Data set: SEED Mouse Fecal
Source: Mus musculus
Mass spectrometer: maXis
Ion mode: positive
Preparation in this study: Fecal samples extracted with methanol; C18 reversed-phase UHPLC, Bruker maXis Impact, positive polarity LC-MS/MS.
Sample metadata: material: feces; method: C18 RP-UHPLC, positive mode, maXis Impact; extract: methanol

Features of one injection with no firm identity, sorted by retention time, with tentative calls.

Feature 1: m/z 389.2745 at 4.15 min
Peak: 353.2517, Intensity: 100 <C24H33O2+ (loss of 2 H2O)> / Peak: 252.1912, Intensity: 78 /
Peak: 211.1521, Intensity: 78 / Peak: 253.1991, Intensity: 71 <C19H25+> /
Peak: 145.1032, Intensity: 48 <C11H13+> / Peak: 95.0872, Intensity: 47 <C7H11+> /
Peak: 371.2618, Intensity: 46 <C24H35O3+ (loss of H2O)> / Peak: 147.1184, Intensity: 45 <C11H15+> /
Peak: 123.0817, Intensity: 36 <C8H11O+> / Peak: 229.1614, Intensity: 34 <C16H21O+> /
Peak: 271.2078, Intensity: 34 <C19H27O+> / Peak: 335.2443, Intensity: 33 /
Peak: 159.1203, Intensity: 33 / Peak: 175.1140, Intensity: 26 <C12H15O+> /
Peak: 105.0726, Intensity: 25 / Peak: 285.1154, Intensity: 25 /
Peak: 270.2017, Intensity: 25 / Peak: 354.2556, Intensity: 25 /
Peak: 183.1210, Intensity: 24 / Peak: 133.1019, Intensity: 23 <C10H13+> /
Peak: 171.1174, Intensity: 23 <C13H15+> / Peak: 225.1659, Intensity: 22 <C17H21+> /
Peak: 131.0889, Intensity: 22 / Peak: 185.1346, Intensity: 22 <C14H17+> /
Peak: 212.1540, Intensity: 21 / Peak: 213.1658, Intensity: 21 <C16H21+> /
Peak: 130.0670, Intensity: 21 / Peak: 93.0716, Intensity: 21 <C7H9+>
What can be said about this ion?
Ion C24H37O4+, likely [M+H-2H2O]+ of C24H40O6; structure open. Class: Steroids and steroid derivatives.
Possible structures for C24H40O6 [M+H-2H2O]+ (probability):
CC(CCC(=O)O)C1C(O)CC2C3C(O)C(O)C4CC(O)CCC4(C)C3CCC21C (in silico), p=0.19
other, p=0.81

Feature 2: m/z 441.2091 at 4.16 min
Peak: 177.0574, Intensity: 100 / Peak: 145.0302, Intensity: 31 <C9H5O2+> /
Peak: 265.1589, Intensity: 12 / Peak: 178.0613, Intensity: 10 /
Peak: 228.0500, Intensity: 8 <C9H10NO6+> / Peak: 117.0353, Intensity: 6 <C8H5O+> /
Peak: 149.0625, Intensity: 4
Which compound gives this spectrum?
[M+H]+ of C24H28N2O6; a weak lead is Diferuloyl putrescine, COc1cc(C=CC(=O)NCCCCNC(=O)C=Cc2ccc(O)c(OC)c2)ccc1O or something close to it. This scan alone may not settle the call.
Possible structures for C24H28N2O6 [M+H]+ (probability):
Diferuloyl putrescine, COc1cc(C=CC(=O)NCCCCNC(=O)C=Cc2ccc(O)c(OC)c2)ccc1O, p=0.40
COc1ccc(C=CC(=O)NCCCCNC(=O)C=Cc2ccc(OC)c(O)c2)cc1O, p=0.08
other, p=0.52

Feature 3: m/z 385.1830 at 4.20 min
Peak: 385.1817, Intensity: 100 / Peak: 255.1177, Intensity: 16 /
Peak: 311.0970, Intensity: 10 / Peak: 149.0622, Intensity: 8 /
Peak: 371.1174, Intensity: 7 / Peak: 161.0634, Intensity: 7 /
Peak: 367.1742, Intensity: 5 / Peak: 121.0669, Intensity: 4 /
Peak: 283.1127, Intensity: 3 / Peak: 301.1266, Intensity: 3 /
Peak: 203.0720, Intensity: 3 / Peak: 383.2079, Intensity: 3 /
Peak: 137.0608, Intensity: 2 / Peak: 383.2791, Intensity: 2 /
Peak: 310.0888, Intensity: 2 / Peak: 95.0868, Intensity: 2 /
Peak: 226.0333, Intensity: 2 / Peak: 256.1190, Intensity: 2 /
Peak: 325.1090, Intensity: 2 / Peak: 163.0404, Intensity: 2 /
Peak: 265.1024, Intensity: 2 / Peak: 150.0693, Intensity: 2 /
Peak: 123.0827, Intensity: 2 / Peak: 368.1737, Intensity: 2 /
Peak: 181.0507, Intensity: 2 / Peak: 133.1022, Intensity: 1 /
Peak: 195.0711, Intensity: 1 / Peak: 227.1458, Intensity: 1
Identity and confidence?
Mass differences fit H2O to 367.1742. Small ions: 123.0827 C8H11O+, 95.0868 C7H11+. Candidate ion formulas, none certain: C18H29N2O5S+, score 0.15. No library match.

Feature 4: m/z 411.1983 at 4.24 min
Peak: 177.0567, Intensity: 100 <C10H9O3+> / Peak: 147.0461, Intensity: 45 <C9H7O2+> /
Peak: 145.0307, Intensity: 39 <C9H5O2+> / Peak: 95.0872, Intensity: 15 <C7H11+> /
Peak: 392.3320, Intensity: 15 / Peak: 107.0891, Intensity: 13 /
Peak: 149.1339, Intensity: 13 <C11H17+> / Peak: 409.2242, Intensity: 12 /
Peak: 100.0768, Intensity: 12 <C5H10NO+> / Peak: 124.0808, Intensity: 11 /
Peak: 178.0617, Intensity: 11 / Peak: 133.1041, Intensity: 11 /
Peak: 120.0826, Intensity: 10 <C8H10N+> / Peak: 395.2981, Intensity: 10 /
Peak: 159.1198, Intensity: 10 / Peak: 135.1198, Intensity: 10 /
Peak: 235.1443, Intensity: 10 <C13H19N2O2+> / Peak: 209.0859, Intensity: 9 /
Peak: 175.0766, Intensity: 8 <C11H11O2+> / Peak: 149.0634, Intensity: 8 /
Peak: 277.2168, Intensity: 8 / Peak: 171.1042, Intensity: 8 <C9H15O3+> /
Peak: 342.2451, Intensity: 8 / Peak: 125.0968, Intensity: 8 <C8H13O+> /
Peak: 359.2763, Intensity: 8 / Peak: 121.1037, Intensity: 7 /
Peak: 276.2323, Intensity: 7 / Peak: 105.0715, Intensity: 7 <C8H9+>
Best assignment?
Tentative composition C23H27N2O5+. This scan alone may not settle the call.
Possible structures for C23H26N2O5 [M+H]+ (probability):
COc1cc(C=CC(=O)NCCCCNC(=O)C=Cc2ccc(O)cc2)ccc1O, p=0.25
Coumaroyl feruloylputrescine, COc1cc(C=CC(=O)N(CCCCN)C(=O)C=Cc2ccc(O)cc2)ccc1O, p=0.04
COc1ccc(C=CC(=O)NCCCCNC(=O)C=Cc2cccc(O)c2)cc1O, p=0.04
other, p=0.67

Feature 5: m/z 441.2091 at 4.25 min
Peak: 177.0574, Intensity: 100 / Peak: 145.0307, Intensity: 36 <C9H5O2+> /
Peak: 178.0608, Intensity: 12 / Peak: 265.1586, Intensity: 9 /
Peak: 117.0354, Intensity: 5 <C8H5O+> / Peak: 149.0621, Intensity: 4 /
Peak: 146.0341, Intensity: 3
What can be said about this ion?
[M+H]+ of C24H28N2O6; best candidate, uncertain: Diferuloyl putrescine, COc1cc(C=CC(=O)NCCCCNC(=O)C=Cc2ccc(O)c(OC)c2)ccc1O. Class: Cinnamic acids and derivatives. This scan alone may not settle the call.
Possible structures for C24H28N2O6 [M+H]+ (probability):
Diferuloyl putrescine, COc1cc(C=CC(=O)NCCCCNC(=O)C=Cc2ccc(O)c(OC)c2)ccc1O, p=0.70
other, p=0.30

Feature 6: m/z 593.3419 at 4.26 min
Peak: 343.1707, Intensity: 100 / Peak: 468.2563, Intensity: 73 /
Peak: 593.3417, Intensity: 69 <precursor> / Peak: 345.1859, Intensity: 47 /
Peak: 344.1756, Intensity: 35 / Peak: 470.2711, Intensity: 30 /
Peak: 469.2599, Intensity: 22 / Peak: 591.3264, Intensity: 19 /
Peak: 346.1894, Intensity: 10 / Peak: 467.2470, Intensity: 10 <C28H35O6+> /
Peak: 466.2407, Intensity: 9 / Peak: 471.2746, Intensity: 8 /
Peak: 166.0889, Intensity: 4 <C9H12NO2+>
Which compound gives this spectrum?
Ion C33H45N4O6+, likely [M+H]+ of C33H44N4O6; structure open. Class: Tetrapyrroles and derivatives. This scan alone may not settle the call.
Possible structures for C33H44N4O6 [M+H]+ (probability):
CCC1=C(C)C(=O)NC1CC1=NC(=Cc2[nH]c(CC3NC(=O)C(CC)C3C)c(C)c2CCC(=O)O)C(CCC(=O)O)=C1C (in silico), p=0.10
CCC=C(C)C(Cc1[nH]c(C=C2N=C(CC3NC(=O)C(C)=C3CC)C(C)=C2CCC(=O)O)c(CCC(=O)O)c1C)NC=O, p=0.03
other, p=0.87

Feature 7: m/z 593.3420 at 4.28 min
Peak: 344.1779, Intensity: 100 <C22H22N3O+> / Peak: 343.1706, Intensity: 71 /
Peak: 593.3415, Intensity: 38 <precursor> / Peak: 468.2561, Intensity: 25 /
Peak: 345.1815, Intensity: 24 / Peak: 469.2622, Intensity: 19 <C28H37O6+> /
Peak: 470.2672, Intensity: 6 / Peak: 591.3256, Intensity: 5 /
Peak: 346.1845, Intensity: 3
Best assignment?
Ion C33H45N4O6+, likely [M+H]+ of C33H44N4O6; structure open. Class: Tetrapyrroles and derivatives. This scan alone may not settle the call.
Possible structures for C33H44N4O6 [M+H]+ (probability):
CCC1=C(C)C(=O)NC1CC1=NC(=Cc2[nH]c(CC3NC(=O)C(CC)C3C)c(C)c2CCC(=O)O)C(CCC(=O)O)=C1C (in silico), p=0.10
CCC=C(C)C(Cc1[nH]c(C=C2N=C(CC3NC(=O)C(C)=C3CC)C(C)=C2CCC(=O)O)c(CCC(=O)O)c1C)NC=O, p=0.03
other, p=0.87

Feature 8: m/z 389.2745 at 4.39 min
Peak: 353.2527, Intensity: 100 <C24H33O2+ (loss of 2 H2O)> / Peak: 371.2631, Intensity: 38 <C24H35O3+ (loss of H2O)> /
Peak: 197.1343, Intensity: 26 <C15H17+> / Peak: 335.2431, Intensity: 24 /
Peak: 157.1033, Intensity: 24 <C12H13+> / Peak: 159.1197, Intensity: 22 /
Peak: 225.1666, Intensity: 20 <C17H21+> / Peak: 354.2550, Intensity: 20 /
Peak: 211.1510, Intensity: 18 <C16H19+> / Peak: 145.1033, Intensity: 18 <C11H13+> /
Peak: 199.1505, Intensity: 17 <C15H19+> / Peak: 119.0861, Intensity: 16 <C9H11+> /
Peak: 183.1200, Intensity: 15 / Peak: 121.1029, Intensity: 15 <C9H13+> /
Peak: 252.1929, Intensity: 14 / Peak: 245.1565, Intensity: 14 <C16H21O2+> /
Peak: 133.1027, Intensity: 14 <C10H13+> / Peak: 147.1192, Intensity: 14 <C11H15+> /
Peak: 105.0708, Intensity: 13 <C8H9+> / Peak: 171.1199, Intensity: 13 /
Peak: 223.1531, Intensity: 13 / Peak: 107.0873, Intensity: 13 <C8H11+> /
Peak: 213.1671, Intensity: 12 <C16H21+> / Peak: 317.2286, Intensity: 12 <C24H29+ (loss of H8O4)> /
Peak: 175.1139, Intensity: 12 <C12H15O+> / Peak: 143.0870, Intensity: 12 <C11H11+> /
Peak: 185.1355, Intensity: 11 <C14H17+> / Peak: 155.0866, Intensity: 11 <C12H11+>
Identity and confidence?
[M+H-2H2O]+ of C24H40O6; probably CC(CCC(=O)O)C1CCC2C3C(O)C(O)C4CC(O)CCC4(C)C3CC(O)C12C or a near isomer. Class: Steroids and steroid derivatives.
Possible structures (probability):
3beta,7alpha,12alpha-Trihydroxychol-5-en-24-oic Acid, CC(CCC(=O)O)C1CCC2C3C(O)C=C4CC(O)CCC4(C)C3CC(O)C12C as [M+H-H2O]+, p=0.11
CC(CCC(=O)O)C1CCC2C3C(O)C(O)C4CC(O)CCC4(C)C3CC(O)C12C as [M+H-2H2O]+, p=0.05
CC(CCC(=O)O)C1CCC2C3C(=O)C(O)C4CC(O)CCC4(C)C3CCC12C as [M+H-H2O]+, p=0.04
other, p=0.80

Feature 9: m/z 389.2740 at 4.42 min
Peak: 353.2523, Intensity: 100 <C24H33O2+ (loss of 2 H2O)> / Peak: 228.0514, Intensity: 69 /
Peak: 157.1035, Intensity: 44 <C12H13+> / Peak: 145.1025, Intensity: 43 <C11H13+> /
Peak: 159.1189, Intensity: 37 <C12H15+> / Peak: 354.2569, Intensity: 35 /
Peak: 371.2627, Intensity: 32 <C24H35O3+ (loss of H2O)> / Peak: 211.1510, Intensity: 32 <C16H19+> /
Peak: 105.0713, Intensity: 29 <C8H9+> / Peak: 185.1360, Intensity: 28 /
Peak: 171.1195, Intensity: 27 <C13H15+> / Peak: 133.1028, Intensity: 26 <C10H13+> /
Peak: 121.1038, Intensity: 26 / Peak: 197.1332, Intensity: 25 <C15H17+> /
Peak: 147.1202, Intensity: 25 / Peak: 225.1694, Intensity: 24 /
Peak: 119.0878, Intensity: 23 <C9H11+> / Peak: 223.1538, Intensity: 22 /
Peak: 131.0870, Intensity: 21 <C10H11+> / Peak: 335.2409, Intensity: 21 <C24H31O+ (loss of 3 H2O)> /
Peak: 175.1154, Intensity: 21 / Peak: 183.1187, Intensity: 20 <C14H15+> /
Peak: 237.1658, Intensity: 20 / Peak: 169.1053, Intensity: 19 /
Peak: 143.0873, Intensity: 18 <C11H11+> / Peak: 136.0634, Intensity: 18 /
Peak: 235.1528, Intensity: 18 / Peak: 93.0709, Intensity: 17 <C7H9+>
What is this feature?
Ion formula C24H37O4+; adduct and structure open. Class: Steroids and steroid derivatives. This scan alone may not settle the call.
Possible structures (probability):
3beta,7alpha,12alpha-Trihydroxychol-5-en-24-oic Acid, CC(CCC(=O)O)C1CCC2C3C(O)C=C4CC(O)CCC4(C)C3CC(O)C12C as [M+H-H2O]+, p=0.07
CC(CCC(=O)O)C1CCC2C3C(O)C(O)C4CC(O)CCC4(C)C3CC(O)C12C as [M+H-2H2O]+, p=0.04
other, p=0.89

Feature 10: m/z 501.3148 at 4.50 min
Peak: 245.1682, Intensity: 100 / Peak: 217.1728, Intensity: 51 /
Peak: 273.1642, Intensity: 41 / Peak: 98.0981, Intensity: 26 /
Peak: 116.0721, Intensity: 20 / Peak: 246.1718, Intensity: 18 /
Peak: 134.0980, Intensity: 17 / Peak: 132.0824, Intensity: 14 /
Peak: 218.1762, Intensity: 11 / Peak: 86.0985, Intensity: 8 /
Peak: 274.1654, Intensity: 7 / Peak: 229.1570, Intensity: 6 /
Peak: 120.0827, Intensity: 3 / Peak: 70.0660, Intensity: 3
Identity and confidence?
Small ions: 116.0721 C5H10NO2+, 98.0981 C6H12N+, 86.0985 C5H12N+. No confident formula. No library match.

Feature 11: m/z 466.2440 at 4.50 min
Peak: 225.1631, Intensity: 100 / Peak: 181.1364, Intensity: 42 <C10H17N2O+> /
Peak: 345.1480, Intensity: 29 / Peak: 169.1358, Intensity: 21 <C9H17N2O+> /
Peak: 86.0984, Intensity: 19 <C5H12N+> / Peak: 253.1576, Intensity: 18 /
Peak: 279.1762, Intensity: 18 / Peak: 124.1136, Intensity: 15 <C8H14N+> /
Peak: 226.1666, Intensity: 15 / Peak: 112.0780, Intensity: 14 <C6H10NO+> /
Peak: 160.0827, Intensity: 13 / Peak: 273.1681, Intensity: 13 /
Peak: 126.1302, Intensity: 8 <C8H16N+> / Peak: 182.1385, Intensity: 8 /
Peak: 209.1321, Intensity: 7 / Peak: 166.0888, Intensity: 7 /
Peak: 229.1398, Intensity: 6 <C11H21N2OS+> / Peak: 172.1168, Intensity: 6 <C9H18NS+> /
Peak: 303.0536, Intensity: 6 / Peak: 139.0524, Intensity: 6 /
Peak: 317.1888, Intensity: 6 / Peak: 139.0909, Intensity: 5 /
Peak: 144.0506, Intensity: 5 / Peak: 120.0821, Intensity: 4 <C8H10N+> /
Peak: 254.1606, Intensity: 4 / Peak: 96.0823, Intensity: 4 /
Peak: 274.1712, Intensity: 4 / Peak: 142.1238, Intensity: 4
Which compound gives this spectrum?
Ion C23H36N3O5S+, likely [M+H]+ of C23H35N3O5S; structure open.

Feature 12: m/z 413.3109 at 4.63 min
Peak: 395.3002, Intensity: 100 <C27H39O2+ (loss of H2O)> / Peak: 159.1188, Intensity: 97 <C12H15+> /
Peak: 253.1984, Intensity: 94 <C19H25+> / Peak: 95.0869, Intensity: 89 <C7H11+> /
Peak: 145.1036, Intensity: 63 <C11H13+> / Peak: 211.1511, Intensity: 52 <C16H19+> /
Peak: 270.2014, Intensity: 52 / Peak: 147.1197, Intensity: 47 /
Peak: 133.1033, Intensity: 46 <C10H13+> / Peak: 199.1506, Intensity: 45 <C15H19+> /
Peak: 271.2065, Intensity: 44 <C19H27O+> / Peak: 411.2400, Intensity: 42 /
Peak: 141.0925, Intensity: 42 <C8H13O2+> / Peak: 173.1357, Intensity: 41 /
Peak: 255.2148, Intensity: 40 <C19H27+> / Peak: 157.1032, Intensity: 36 <C12H13+> /
Peak: 161.1351, Intensity: 36 <C12H17+> / Peak: 93.0712, Intensity: 34 <C7H9+> /
Peak: 109.1030, Intensity: 32 <C8H13+> / Peak: 119.0875, Intensity: 32 <C9H11+> /
Peak: 413.3126, Intensity: 31 / Peak: 254.2014, Intensity: 31 /
Peak: 197.1327, Intensity: 30 <C15H17+> / Peak: 255.1756, Intensity: 29 <C18H23O+> /
Peak: 225.1685, Intensity: 29 / Peak: 121.1026, Intensity: 27 <C9H13+> /
Peak: 252.1898, Intensity: 27 / Peak: 171.1190, Intensity: 26 <C13H15+>
Annotation?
Ion formula C27H41O3+; adduct and structure open. Class: Steroids and steroid derivatives. This scan alone may not settle the call.

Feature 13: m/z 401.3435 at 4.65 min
Peak: 366.3059, Intensity: 100 <C22H40NO3+ (loss of H2O + NH3)> / Peak: 401.3414, Intensity: 90 <precursor> /
Peak: 383.3340, Intensity: 62 / Peak: 384.3189, Intensity: 39 /
Peak: 348.2943, Intensity: 39 <C22H38NO2+ (loss of 2 H2O + NH3)> / Peak: 365.3221, Intensity: 32 <C22H41N2O2+ (loss of 2 H2O)> /
Peak: 367.3116, Intensity: 28 / Peak: 267.2353, Intensity: 27 <C17H31O2+> /
Peak: 242.1797, Intensity: 20 / Peak: 109.1025, Intensity: 20 <C8H13+> /
Peak: 349.2981, Intensity: 18 / Peak: 72.0821, Intensity: 16 <C4H10N+> /
Peak: 259.2067, Intensity: 14 / Peak: 95.0875, Intensity: 11 <C7H11+> /
Peak: 119.0873, Intensity: 11 <C9H11+> / Peak: 385.3220, Intensity: 11 /
Peak: 98.0622, Intensity: 11 <C5H8NO+> / Peak: 147.1187, Intensity: 11 <C11H15+> /
Peak: 155.1088, Intensity: 11 <C9H15O2+> / Peak: 228.0506, Intensity: 11 /
Peak: 121.1015, Intensity: 10 <C9H13+> / Peak: 81.0717, Intensity: 10 <C6H9+> /
Peak: 107.0869, Intensity: 8 <C8H11+> / Peak: 123.1175, Intensity: 8 <C9H15+> /
Peak: 133.1028, Intensity: 7 <C10H13+> / Peak: 249.2269, Intensity: 7 /
Peak: 226.1818, Intensity: 7 <C13H24NO2+> / Peak: 197.0820, Intensity: 7 <C10H13O4+>
Best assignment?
Ion C22H45N2O4+, likely [M+H]+ of C22H44N2O4; structure open.

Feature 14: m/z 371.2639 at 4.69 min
Peak: 355.2679, Intensity: 100 / Peak: 213.1670, Intensity: 32 <C16H21+> /
Peak: 145.1027, Intensity: 29 <C11H13+> / Peak: 159.1187, Intensity: 23 <C12H15+> /
Peak: 199.1509, Intensity: 22 <C15H19+> / Peak: 119.0870, Intensity: 20 <C9H11+> /
Peak: 107.0875, Intensity: 19 <C8H11+> / Peak: 133.1039, Intensity: 18 /
Peak: 157.1037, Intensity: 18 <C12H13+> / Peak: 131.0874, Intensity: 18 <C10H11+> /
Peak: 173.1350, Intensity: 17 <C13H17+> / Peak: 147.1187, Intensity: 16 <C11H15+> /
Peak: 227.1835, Intensity: 15 / Peak: 171.1191, Intensity: 15 <C13H15+> /
Peak: 254.2067, Intensity: 15 / Peak: 185.1342, Intensity: 15 <C14H17+> /
Peak: 356.2708, Intensity: 14 / Peak: 211.1505, Intensity: 13 <C16H19+> /
Peak: 369.2294, Intensity: 13 / Peak: 247.1725, Intensity: 13 <C16H23O2+> /
Peak: 371.2635, Intensity: 12 <precursor> / Peak: 105.0714, Intensity: 12 <C8H9+> /
Peak: 161.1348, Intensity: 12 <C12H17+> / Peak: 261.1899, Intensity: 11 /
Peak: 143.0869, Intensity: 10 <C11H11+> / Peak: 239.1832, Intensity: 10 <C18H23+> /
Peak: 95.0864, Intensity: 10 <C7H11+> / Peak: 121.1033, Intensity: 10 <C9H13+>
Annotation?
Ion C24H35O3+, likely [M+H-2H2O]+ of C24H38O5; structure open. Class: Steroids and steroid derivatives.

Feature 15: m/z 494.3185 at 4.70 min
Peak: 312.2001, Intensity: 100 <C13H30NO7+> / Peak: 330.2107, Intensity: 66 <C20H28NO3+> /
Peak: 331.0847, Intensity: 48 / Peak: 313.1938, Intensity: 35 /
Peak: 204.0690, Intensity: 30 / Peak: 180.1051, Intensity: 20 /
Peak: 395.2600, Intensity: 16 <C26H35O3+ (loss of CH9NO4)> / Peak: 161.1360, Intensity: 16 /
Peak: 376.2193, Intensity: 16 / Peak: 287.1680, Intensity: 16 <C18H23O3+> /
Peak: 367.1351, Intensity: 16 / Peak: 221.1269, Intensity: 13 /
Peak: 331.2136, Intensity: 13 / Peak: 265.1575, Intensity: 13 <C19H21O+> /
Peak: 136.0774, Intensity: 13 <C8H10NO+> / Peak: 134.0633, Intensity: 12 /
Peak: 355.2646, Intensity: 12 <C24H35O2+> / Peak: 211.0984, Intensity: 12 <C11H15O4+> /
Peak: 159.0834, Intensity: 12 / Peak: 203.0732, Intensity: 12 /
Peak: 121.0660, Intensity: 12 <C8H9O+> / Peak: 277.2198, Intensity: 11 <C18H29O2+> /
Peak: 369.1479, Intensity: 11 / Peak: 160.0799, Intensity: 11 /
Peak: 368.1378, Intensity: 11 / Peak: 295.1745, Intensity: 10 <C13H27O7+> /
Peak: 323.1484, Intensity: 10 <C17H23O6+> / Peak: 171.0836, Intensity: 10
What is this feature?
Tentative composition C27H44NO7+. This scan alone may not settle the call.

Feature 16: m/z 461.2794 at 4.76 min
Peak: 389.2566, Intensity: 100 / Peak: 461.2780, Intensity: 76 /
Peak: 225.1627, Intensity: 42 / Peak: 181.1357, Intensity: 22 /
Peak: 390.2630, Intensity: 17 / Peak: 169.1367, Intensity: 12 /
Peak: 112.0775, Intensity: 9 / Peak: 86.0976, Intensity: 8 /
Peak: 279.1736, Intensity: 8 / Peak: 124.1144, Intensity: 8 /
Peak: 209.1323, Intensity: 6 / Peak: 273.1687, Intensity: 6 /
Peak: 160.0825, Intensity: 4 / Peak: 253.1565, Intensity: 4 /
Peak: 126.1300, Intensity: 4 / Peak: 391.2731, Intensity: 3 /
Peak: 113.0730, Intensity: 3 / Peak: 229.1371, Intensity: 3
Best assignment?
Tentative composition C21H42NaO9+. This scan alone may not settle the call.
Possible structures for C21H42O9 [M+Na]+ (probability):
CCCCCCOCCOCCOCCOCCOCCOCCOCCC(=O)O, p=0.17
CC(O)COC(C)COC(C)COC(C)COC(C)COC(C)COCCC(=O)O, p=0.08
other, p=0.75

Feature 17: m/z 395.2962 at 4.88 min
Peak: 330.2468, Intensity: 100 <C21H32NO2+ (loss of CH7NO2)> / Peak: 359.2734, Intensity: 80 <C22H35N2O2+ (loss of 2 H2O)> /
Peak: 377.2854, Intensity: 75 <C22H37N2O3+ (loss of H2O)> / Peak: 272.1314, Intensity: 72 /
Peak: 147.0829, Intensity: 56 <C10H11O+> / Peak: 163.0781, Intensity: 55 /
Peak: 245.1936, Intensity: 54 <C17H25O+> / Peak: 273.1884, Intensity: 46 /
Peak: 175.0778, Intensity: 44 <C11H11O2+> / Peak: 151.0769, Intensity: 43 <C9H11O2+> /
Peak: 175.1144, Intensity: 39 <C12H15O+> / Peak: 360.2616, Intensity: 34 /
Peak: 255.1785, Intensity: 28 / Peak: 70.0665, Intensity: 27 <C4H8N+> /
Peak: 203.1093, Intensity: 24 <C13H15O2+> / Peak: 227.1823, Intensity: 24 /
Peak: 81.0715, Intensity: 23 <C6H9+> / Peak: 161.0984, Intensity: 23 <C11H13O+> /
Peak: 171.1193, Intensity: 21 <C13H15+> / Peak: 135.0820, Intensity: 20 <C9H11O+> /
Peak: 185.0982, Intensity: 20 <C13H13O+> / Peak: 378.2881, Intensity: 20 /
Peak: 129.0720, Intensity: 20 <C10H9+> / Peak: 157.1032, Intensity: 20 <C12H13+> /
Peak: 331.2506, Intensity: 19 / Peak: 395.2956, Intensity: 18 <precursor> /
Peak: 199.1130, Intensity: 18 <C14H15O+> / Peak: 109.1027, Intensity: 18 <C8H13+>
What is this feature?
Tentative composition C22H39N2O4+. This scan alone may not settle the call.

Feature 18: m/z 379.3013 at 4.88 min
Peak: 379.3006, Intensity: 100 <precursor> / Peak: 344.2631, Intensity: 42 <C22H34NO2+ (loss of H2O + NH3)> /
Peak: 362.2730, Intensity: 38 <C22H36NO3+ (loss of NH3)> / Peak: 361.2917, Intensity: 29 /
Peak: 72.0817, Intensity: 20 <C4H10N+> / Peak: 147.0827, Intensity: 18 <C10H11O+> /
Peak: 109.1032, Intensity: 17 <C8H13+> / Peak: 95.0874, Intensity: 16 <C7H11+> /
Peak: 245.1935, Intensity: 15 <C17H25O+> / Peak: 194.1213, Intensity: 15 /
Peak: 273.1888, Intensity: 15 / Peak: 145.1026, Intensity: 15 <C11H13+> /
Peak: 147.1198, Intensity: 14 / Peak: 133.1037, Intensity: 14 <C10H13+> /
Peak: 171.1192, Intensity: 13 <C13H15+> / Peak: 81.0719, Intensity: 12 <C6H9+> /
Peak: 93.0715, Intensity: 12 <C7H9+> / Peak: 107.0876, Intensity: 12 <C8H11+> /
Peak: 168.1052, Intensity: 12 / Peak: 363.2778, Intensity: 11 /
Peak: 255.1797, Intensity: 11 / Peak: 105.0720, Intensity: 11 <C8H9+> /
Peak: 91.0563, Intensity: 9 <C7H7+> / Peak: 123.1182, Intensity: 9 <C9H15+> /
Peak: 330.2481, Intensity: 9 <C21H32NO2+ (loss of CH7NO)> / Peak: 121.1048, Intensity: 9 /
Peak: 161.0975, Intensity: 8 <C11H13O+> / Peak: 151.0766, Intensity: 8 <C9H11O2+>
Annotation?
Ion formula C22H39N2O3+; adduct and structure open. This scan alone may not settle the call.

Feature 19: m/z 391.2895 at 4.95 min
Peak: 355.2679, Intensity: 100 <C24H35O2+ (loss of 2 H2O)> / Peak: 159.1190, Intensity: 66 <C12H15+> /
Peak: 161.1343, Intensity: 40 <C12H17+> / Peak: 147.1190, Intensity: 34 <C11H15+> /
Peak: 135.1186, Intensity: 27 <C10H15+> / Peak: 356.2709, Intensity: 27 /
Peak: 173.1346, Intensity: 26 <C13H17+> / Peak: 145.1031, Intensity: 23 <C11H13+> /
Peak: 133.1031, Intensity: 22 <C10H13+> / Peak: 199.1507, Intensity: 21 <C15H19+> /
Peak: 213.1663, Intensity: 21 <C16H21+> / Peak: 149.1343, Intensity: 19 <C11H17+> /
Peak: 185.1351, Intensity: 18 <C14H17+> / Peak: 337.2569, Intensity: 16 <C24H33O+ (loss of 3 H2O)> /
Peak: 177.1299, Intensity: 15 <C12H17O+> / Peak: 105.0714, Intensity: 15 <C8H9+> /
Peak: 119.0871, Intensity: 15 <C9H11+> / Peak: 121.1027, Intensity: 14 <C9H13+> /
Peak: 195.1404, Intensity: 14 <C12H19O2+> / Peak: 175.1504, Intensity: 14 <C13H19+> /
Peak: 131.0873, Intensity: 14 <C10H11+> / Peak: 107.0867, Intensity: 13 <C8H11+> /
Peak: 254.2062, Intensity: 13 / Peak: 109.1027, Intensity: 12 <C8H13+> /
Peak: 95.0870, Intensity: 11 <C7H11+> / Peak: 187.1508, Intensity: 11 <C14H19+> /
Peak: 255.2133, Intensity: 11 <C19H27+> / Peak: 227.1829, Intensity: 10 <C17H23+>
What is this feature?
Ion C24H39O4+, likely [M+H]+ of C24H38O4; structure open. Class: Steroids and steroid derivatives. This scan alone may not settle the call.
Possible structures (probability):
CC(CCC(=O)O)C1CCC2C3CC(=O)C4CC(O)CCC4(C)C3CCC12C as [M+H]+, p=0.14
3beta,7beta-Dihydroxychol-5-en-24-oic Acid, CC(CCC(=O)O)C1CCC2C3C(O)C=C4CC(O)CCC4(C)C3CCC12C as [M+H]+, p=0.06
Muricholic acid, CC(CCC(=O)O)C1CCC2C3C(O)C(O)C4CC(O)CCC4(C)C3CCC12C as [M+H-H2O]+, p=0.04
12alpha-hydroxy-3-oxo-5beta-cholan-24-oate, CC(CCC(=O)O)C1CCC2C3CCC4CC(=O)CCC4(C)C3CC(O)C12C as [M+H]+, p=0.03
other, p=0.73
